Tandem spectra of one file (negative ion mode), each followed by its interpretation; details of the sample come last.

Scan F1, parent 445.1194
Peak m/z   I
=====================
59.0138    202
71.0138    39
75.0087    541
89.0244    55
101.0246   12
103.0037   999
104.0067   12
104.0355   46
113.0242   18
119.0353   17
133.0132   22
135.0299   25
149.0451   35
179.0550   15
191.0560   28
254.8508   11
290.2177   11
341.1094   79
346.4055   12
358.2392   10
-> Small ions: 103.0037 C3H3O4-, 89.0244 C3H5O3-, 75.0087 C2H3O3-, 59.0138 C2H3O2-. Formula candidates: C20H21N4O6S- 0.35. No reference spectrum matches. Collision energy 27.5.

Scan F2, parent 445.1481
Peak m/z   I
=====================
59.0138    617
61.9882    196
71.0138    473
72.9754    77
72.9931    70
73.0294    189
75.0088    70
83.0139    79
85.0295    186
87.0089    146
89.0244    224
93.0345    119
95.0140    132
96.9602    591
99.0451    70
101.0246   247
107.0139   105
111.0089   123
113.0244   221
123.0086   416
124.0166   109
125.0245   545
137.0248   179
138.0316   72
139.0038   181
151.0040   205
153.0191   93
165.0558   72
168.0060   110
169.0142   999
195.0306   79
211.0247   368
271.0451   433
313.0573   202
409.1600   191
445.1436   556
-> Small ions: 125.0245 C6H5O3-, 113.0244 C5H5O3-, 111.0089 C5H3O3-, 101.0246 C4H5O3-, 99.0451 C5H7O2-, 95.0140 C5H3O2-, 93.0345 C6H5O-, 89.0244 C3H5O3-, 87.0089 C3H3O3-, 85.0295 C4H5O2-, 83.0139 C4H3O2-, 75.0088 C2H3O3-, 73.0294 C3H5O2-, 72.9931 C2HO3-, 71.0138 C3H3O2-, 59.0138 C2H3O2-. Possible markers: 113.0244 (hexuronic acid or hexose fragment), 89.0244 (lactate). No formula scored well. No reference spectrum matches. Collision energy 27.5.

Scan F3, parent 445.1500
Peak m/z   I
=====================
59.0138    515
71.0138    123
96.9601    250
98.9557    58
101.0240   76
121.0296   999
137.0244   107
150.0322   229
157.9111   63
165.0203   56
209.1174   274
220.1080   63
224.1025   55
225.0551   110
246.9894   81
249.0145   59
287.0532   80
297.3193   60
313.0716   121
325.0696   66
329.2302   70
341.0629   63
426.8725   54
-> Small ions: 71.0138 C3H3O2-, 59.0138 C2H3O2-. No formula scored well. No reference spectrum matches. Collision energy 27.5.

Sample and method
Species named by the depositors: Camellia sinensis
Mass spectrometer: Q Exactive
Project: Reference metabolome of Camellia sinensis, several tissues, redundant spectra removed
